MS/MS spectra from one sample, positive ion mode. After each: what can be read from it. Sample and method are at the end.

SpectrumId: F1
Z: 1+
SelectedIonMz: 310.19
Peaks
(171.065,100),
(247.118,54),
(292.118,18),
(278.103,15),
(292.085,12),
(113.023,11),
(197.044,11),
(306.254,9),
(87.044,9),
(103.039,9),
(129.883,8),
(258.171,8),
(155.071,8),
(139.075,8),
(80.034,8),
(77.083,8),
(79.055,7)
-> Small ions: 103.039 C4H7O3+, 87.044 C4H7O2+, 79.055 C6H7+. Retention 3.5 min.

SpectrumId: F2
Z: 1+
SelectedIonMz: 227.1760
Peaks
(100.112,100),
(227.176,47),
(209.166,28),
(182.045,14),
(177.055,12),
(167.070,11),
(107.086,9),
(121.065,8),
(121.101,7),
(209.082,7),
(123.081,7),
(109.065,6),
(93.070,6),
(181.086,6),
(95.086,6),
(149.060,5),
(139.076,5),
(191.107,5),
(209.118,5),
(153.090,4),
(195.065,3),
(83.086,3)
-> Small ions: 123.081 C8H11O+, 121.101 C9H13+, 109.065 C7H9O+, 107.086 C8H11+, 100.112 C6H14N+. Retention 3.5 min.

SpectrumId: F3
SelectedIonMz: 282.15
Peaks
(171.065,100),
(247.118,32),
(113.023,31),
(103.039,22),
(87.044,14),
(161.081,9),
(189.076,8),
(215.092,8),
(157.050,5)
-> Small ions: 161.081 C7H13O4+, 103.039 C4H7O3+, 87.044 C4H7O2+. Retention 3.5 min.

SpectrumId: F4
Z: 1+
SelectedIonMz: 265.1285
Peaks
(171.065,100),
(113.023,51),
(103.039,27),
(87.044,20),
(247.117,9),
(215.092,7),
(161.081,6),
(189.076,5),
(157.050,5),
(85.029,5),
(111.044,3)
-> Small ions: 161.081 C7H13O4+, 103.039 C4H7O3+, 87.044 C4H7O2+. Retention 3.5 min.

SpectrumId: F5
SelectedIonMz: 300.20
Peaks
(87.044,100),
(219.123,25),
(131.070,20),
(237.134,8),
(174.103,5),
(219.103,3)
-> Small ions: 87.044 C4H7O2+. Retention 3.7 min.

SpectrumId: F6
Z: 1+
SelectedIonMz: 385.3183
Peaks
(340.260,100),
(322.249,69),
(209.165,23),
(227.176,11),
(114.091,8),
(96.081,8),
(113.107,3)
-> Small ions: 114.091 C6H12NO+, 96.081 C6H10N+. Retention 3.7 min.

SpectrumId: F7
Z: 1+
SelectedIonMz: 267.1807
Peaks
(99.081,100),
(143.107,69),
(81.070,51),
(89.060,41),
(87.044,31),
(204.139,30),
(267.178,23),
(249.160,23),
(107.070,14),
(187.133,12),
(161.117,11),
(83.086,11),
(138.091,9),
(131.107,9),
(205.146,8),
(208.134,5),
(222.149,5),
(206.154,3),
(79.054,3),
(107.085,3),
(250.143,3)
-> Small ions: 161.117 C8H17O3+, 138.091 C8H12NO+, 131.107 C7H15O2+, 107.070 C4H11O3+, 89.060 C4H9O2+. Commonly read as 89.060 (polyethylene glycol unit), though other structures fit. Retention 3.7 min.

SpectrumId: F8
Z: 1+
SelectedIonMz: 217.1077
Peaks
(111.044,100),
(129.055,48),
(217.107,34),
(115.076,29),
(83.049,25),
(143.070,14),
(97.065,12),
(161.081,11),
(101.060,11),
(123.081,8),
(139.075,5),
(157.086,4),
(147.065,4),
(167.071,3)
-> Small ions: 143.070 C7H11O3+, 129.055 C6H9O3+, 115.076 C6H11O2+, 111.044 C6H7O2+, 83.049 C5H7O+. Retention 3.8 min.

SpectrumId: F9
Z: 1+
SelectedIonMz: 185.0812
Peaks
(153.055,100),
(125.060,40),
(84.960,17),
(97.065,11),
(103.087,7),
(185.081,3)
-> Small ions: 153.055 C8H9O3+, 125.060 C7H9O2+, 103.087 C4H11N2O+, 97.065 C6H9O+. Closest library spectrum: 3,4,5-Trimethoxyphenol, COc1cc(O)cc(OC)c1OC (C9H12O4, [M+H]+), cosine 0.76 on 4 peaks; too weak to name it. Retention 4.0 min.

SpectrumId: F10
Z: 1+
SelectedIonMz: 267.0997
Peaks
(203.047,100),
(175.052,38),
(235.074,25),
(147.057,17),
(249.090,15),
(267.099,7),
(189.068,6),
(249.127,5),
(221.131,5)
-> Unassigned. Retention 4.0 min.

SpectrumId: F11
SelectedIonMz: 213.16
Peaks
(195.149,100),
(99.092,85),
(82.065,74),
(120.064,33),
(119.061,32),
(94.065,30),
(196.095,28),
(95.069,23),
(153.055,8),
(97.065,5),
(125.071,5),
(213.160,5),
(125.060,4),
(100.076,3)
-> Small ions: 125.071 C6H9N2O+, 99.092 C5H11N2+, 97.065 C6H9O+, 94.065 C6H8N+, 82.065 C5H8N+. Retention 4.1 min.

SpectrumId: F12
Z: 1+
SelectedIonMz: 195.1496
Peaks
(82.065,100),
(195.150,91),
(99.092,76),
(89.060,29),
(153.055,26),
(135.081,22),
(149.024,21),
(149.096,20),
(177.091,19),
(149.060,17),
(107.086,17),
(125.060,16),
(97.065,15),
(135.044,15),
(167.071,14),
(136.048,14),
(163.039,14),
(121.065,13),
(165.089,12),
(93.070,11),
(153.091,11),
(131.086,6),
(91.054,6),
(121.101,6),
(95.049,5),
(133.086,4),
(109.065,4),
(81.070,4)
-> Small ions: 149.096 C10H13O+, 135.081 C9H11O+, 107.086 C8H11+, 99.092 C5H11N2+, 82.065 C5H8N+. Retention 4.1 min.

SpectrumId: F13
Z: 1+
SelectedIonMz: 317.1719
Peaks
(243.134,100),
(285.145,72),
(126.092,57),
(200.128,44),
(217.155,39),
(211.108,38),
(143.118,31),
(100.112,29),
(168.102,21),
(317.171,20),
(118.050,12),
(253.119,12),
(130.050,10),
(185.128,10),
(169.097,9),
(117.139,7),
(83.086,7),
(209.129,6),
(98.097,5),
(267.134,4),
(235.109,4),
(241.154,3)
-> Small ions: 168.102 C9H14NO2+, 143.118 C7H15N2O+, 126.092 C7H12NO+, 118.050 C4H8NO3+, 100.112 C6H14N+. Retention 4.1 min.

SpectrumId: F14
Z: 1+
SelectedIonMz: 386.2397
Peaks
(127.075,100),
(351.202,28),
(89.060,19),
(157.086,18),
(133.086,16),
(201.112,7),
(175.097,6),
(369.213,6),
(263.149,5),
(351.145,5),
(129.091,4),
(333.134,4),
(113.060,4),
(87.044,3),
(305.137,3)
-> Small ions: 157.086 C8H13O3+, 133.086 C6H13O3+, 127.075 C7H11O2+, 89.060 C4H9O2+. Commonly read as 133.086 (polyethylene glycol unit), 89.060 (polyethylene glycol unit), though other structures fit. Retention 4.3 min.

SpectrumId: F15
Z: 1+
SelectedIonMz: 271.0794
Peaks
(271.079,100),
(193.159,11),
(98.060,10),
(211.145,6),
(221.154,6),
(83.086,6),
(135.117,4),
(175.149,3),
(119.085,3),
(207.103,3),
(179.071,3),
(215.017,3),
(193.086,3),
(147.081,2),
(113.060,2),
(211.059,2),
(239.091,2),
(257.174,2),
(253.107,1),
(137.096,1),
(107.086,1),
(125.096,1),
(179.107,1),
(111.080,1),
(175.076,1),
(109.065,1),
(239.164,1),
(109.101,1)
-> Small ions: 119.085 C9H11+, 113.060 C6H9O2+, 107.086 C8H11+, 98.060 C5H8NO+, 83.086 C6H11+. Retention 4.3 min.

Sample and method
Source given for the study: environmental samples
Mass spectrometer: Q Exactive
Preparation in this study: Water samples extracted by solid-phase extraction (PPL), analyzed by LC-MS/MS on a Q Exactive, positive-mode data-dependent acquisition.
Extract: solid-phase extraction (PPL)
Setting: coral reef, Moorea
Material: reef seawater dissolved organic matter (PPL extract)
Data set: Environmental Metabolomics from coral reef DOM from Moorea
